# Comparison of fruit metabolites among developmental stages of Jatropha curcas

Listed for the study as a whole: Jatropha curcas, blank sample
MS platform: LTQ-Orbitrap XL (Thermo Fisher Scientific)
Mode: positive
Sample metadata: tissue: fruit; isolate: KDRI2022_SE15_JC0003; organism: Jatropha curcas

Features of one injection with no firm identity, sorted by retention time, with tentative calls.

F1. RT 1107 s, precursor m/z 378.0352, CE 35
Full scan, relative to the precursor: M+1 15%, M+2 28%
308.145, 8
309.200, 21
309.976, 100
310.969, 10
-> Likely inorganic or metal-containing ion.

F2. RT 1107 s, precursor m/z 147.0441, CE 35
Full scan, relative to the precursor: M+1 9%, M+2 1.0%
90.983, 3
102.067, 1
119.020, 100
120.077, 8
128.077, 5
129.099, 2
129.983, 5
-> Best ion formula, uncertain: C9H7O2+. A better scan would help confirm this. Some main peaks are unassigned, so the spectrum may be mixed.

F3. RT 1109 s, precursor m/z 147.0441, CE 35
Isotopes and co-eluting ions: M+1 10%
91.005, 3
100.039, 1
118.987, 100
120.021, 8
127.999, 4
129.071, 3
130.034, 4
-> Best ion formula, uncertain: C9H7O2+. A better scan would help confirm this. Some main peaks are unassigned, so the spectrum may be mixed.

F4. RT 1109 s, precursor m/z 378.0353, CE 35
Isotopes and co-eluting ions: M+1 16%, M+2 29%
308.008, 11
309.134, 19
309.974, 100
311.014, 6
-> Likely inorganic or metal-containing ion. A better scan would help confirm this.

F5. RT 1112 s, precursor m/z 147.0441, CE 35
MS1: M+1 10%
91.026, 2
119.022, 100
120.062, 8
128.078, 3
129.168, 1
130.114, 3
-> Best ion formula, uncertain: C9H7O2+. A better scan would help confirm this. Some main peaks are unassigned, so the spectrum may be mixed.

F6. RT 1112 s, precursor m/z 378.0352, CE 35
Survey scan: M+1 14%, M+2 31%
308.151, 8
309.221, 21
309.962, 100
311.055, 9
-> Likely inorganic or metal-containing ion. A better scan would help confirm this.

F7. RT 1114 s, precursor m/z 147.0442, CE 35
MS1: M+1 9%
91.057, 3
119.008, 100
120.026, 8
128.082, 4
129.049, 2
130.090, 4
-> Best ion formula, uncertain: C9H7O2+. A better scan would help confirm this. Some main peaks are unassigned, so the spectrum may be mixed.

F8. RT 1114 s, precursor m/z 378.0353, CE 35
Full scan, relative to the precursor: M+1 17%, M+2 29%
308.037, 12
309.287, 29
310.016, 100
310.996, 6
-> Likely inorganic or metal-containing ion. A better scan would help confirm this.

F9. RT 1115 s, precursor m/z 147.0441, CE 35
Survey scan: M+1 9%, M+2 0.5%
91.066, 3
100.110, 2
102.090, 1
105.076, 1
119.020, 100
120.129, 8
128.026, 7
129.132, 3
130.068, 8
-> Best ion formula, uncertain: C9H7O2+. A better scan would help confirm this. Some main peaks are unassigned, so the spectrum may be mixed.

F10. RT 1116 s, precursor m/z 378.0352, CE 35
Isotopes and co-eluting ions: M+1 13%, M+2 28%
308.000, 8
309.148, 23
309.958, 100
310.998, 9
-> Likely inorganic or metal-containing ion. A better scan would help confirm this.

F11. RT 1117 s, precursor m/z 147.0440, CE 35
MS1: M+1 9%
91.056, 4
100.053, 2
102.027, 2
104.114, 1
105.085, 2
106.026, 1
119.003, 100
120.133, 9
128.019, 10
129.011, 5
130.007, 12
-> Best ion formula, uncertain: C9H7O2+. A better scan would help confirm this. Some main peaks are unassigned, so the spectrum may be mixed.

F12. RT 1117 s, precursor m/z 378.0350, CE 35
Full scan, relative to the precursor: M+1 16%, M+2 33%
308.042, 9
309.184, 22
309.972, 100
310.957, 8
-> Likely inorganic or metal-containing ion. A better scan would help confirm this.

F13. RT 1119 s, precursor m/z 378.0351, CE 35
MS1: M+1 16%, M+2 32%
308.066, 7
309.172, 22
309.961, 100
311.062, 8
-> Likely inorganic or metal-containing ion. A better scan would help confirm this.

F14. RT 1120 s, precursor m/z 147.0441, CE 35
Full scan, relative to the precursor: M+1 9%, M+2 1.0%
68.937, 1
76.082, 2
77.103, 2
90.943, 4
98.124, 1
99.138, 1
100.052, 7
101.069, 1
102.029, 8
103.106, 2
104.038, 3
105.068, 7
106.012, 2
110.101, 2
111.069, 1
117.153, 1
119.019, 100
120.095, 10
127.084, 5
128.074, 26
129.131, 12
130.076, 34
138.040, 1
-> Best ion formula, uncertain: C9H7O2+. A better scan would help confirm this. Some main peaks are unassigned, so the spectrum may be mixed.

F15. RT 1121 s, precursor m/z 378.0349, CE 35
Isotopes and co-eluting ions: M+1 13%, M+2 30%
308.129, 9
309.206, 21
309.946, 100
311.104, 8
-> Likely inorganic or metal-containing ion.

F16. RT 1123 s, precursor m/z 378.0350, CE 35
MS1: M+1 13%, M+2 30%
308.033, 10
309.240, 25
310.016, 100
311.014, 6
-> Likely inorganic or metal-containing ion. A better scan would help confirm this.
